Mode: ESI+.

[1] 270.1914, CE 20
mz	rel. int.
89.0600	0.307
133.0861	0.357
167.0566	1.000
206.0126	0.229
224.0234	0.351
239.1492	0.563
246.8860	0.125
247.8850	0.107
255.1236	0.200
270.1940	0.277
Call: Tentative composition C11H28NO6+. The call may need more than this one scan.

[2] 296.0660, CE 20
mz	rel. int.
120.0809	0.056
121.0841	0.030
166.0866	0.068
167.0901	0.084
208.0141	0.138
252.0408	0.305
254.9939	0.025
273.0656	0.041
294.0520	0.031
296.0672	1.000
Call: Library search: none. No confident formula.

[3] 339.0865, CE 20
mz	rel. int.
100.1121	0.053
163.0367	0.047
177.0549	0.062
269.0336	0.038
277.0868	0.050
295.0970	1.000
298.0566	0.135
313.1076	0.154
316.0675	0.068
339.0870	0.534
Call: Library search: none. Candidate ion formulas, none certain: C19H15O6+, score 0.28. Precursor loses CO2 to 295.0970. By mass alone: 100.1121 C6H14N+.

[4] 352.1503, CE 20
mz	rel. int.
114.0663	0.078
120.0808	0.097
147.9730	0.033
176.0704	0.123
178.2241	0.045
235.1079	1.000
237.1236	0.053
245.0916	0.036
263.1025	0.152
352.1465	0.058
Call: Ion C16H22N3O6+, likely [M+H]+ of C16H21N3O6; structure open.
Structure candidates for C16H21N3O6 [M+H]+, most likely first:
  Phe-Asp-Ala, CC(NC(=O)C(CC(=O)O)NC(=O)C(N)Cc1ccccc1)C(=O)O (13%)
  Asp-Phe-Ala, CC(NC(=O)C(Cc1ccccc1)NC(=O)C(N)CC(=O)O)C(=O)O (11%)
  other (76%)
Peak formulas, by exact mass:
  114.0663: C4H8N3O+
  120.0808: C8H10N+
  176.0704: C10H10NO2+
  235.1079: C12H15N2O3+
  237.1236: C12H17N2O3+
  263.1025: C13H15N2O4+

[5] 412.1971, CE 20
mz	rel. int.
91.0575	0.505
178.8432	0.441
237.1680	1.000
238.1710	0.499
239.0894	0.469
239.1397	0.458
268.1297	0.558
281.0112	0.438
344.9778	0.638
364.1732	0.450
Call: The ion is C20H30NO8+. This scan alone may not settle the call. Some main peaks are unassigned, so the spectrum may be mixed.

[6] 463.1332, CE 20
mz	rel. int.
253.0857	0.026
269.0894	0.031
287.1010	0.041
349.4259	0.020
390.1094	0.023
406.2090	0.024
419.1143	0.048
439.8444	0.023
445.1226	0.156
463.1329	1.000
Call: Tentative composition C19H24N2NaO10+. This scan alone may not settle the call.
Peak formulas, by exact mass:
  253.0857: C16H13O3+
  269.0894: C13H14N2NaO3+
  287.1010: C13H16N2NaO4+
  445.1226: C19H22N2NaO9+
  463.1329: precursor

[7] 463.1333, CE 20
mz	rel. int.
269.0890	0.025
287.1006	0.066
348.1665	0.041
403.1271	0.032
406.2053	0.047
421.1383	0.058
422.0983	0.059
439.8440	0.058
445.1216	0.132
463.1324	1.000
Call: Tentative composition C19H24N2NaO10+. This scan alone may not settle the call.

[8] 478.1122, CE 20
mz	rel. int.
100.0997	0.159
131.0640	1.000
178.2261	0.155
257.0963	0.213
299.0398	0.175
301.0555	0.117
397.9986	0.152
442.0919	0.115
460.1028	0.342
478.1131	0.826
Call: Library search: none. No confident formula. Precursor loses H2O to 460.1028, 2 H2O to 442.0919.

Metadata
Source given for the study: Homo sapiens
Data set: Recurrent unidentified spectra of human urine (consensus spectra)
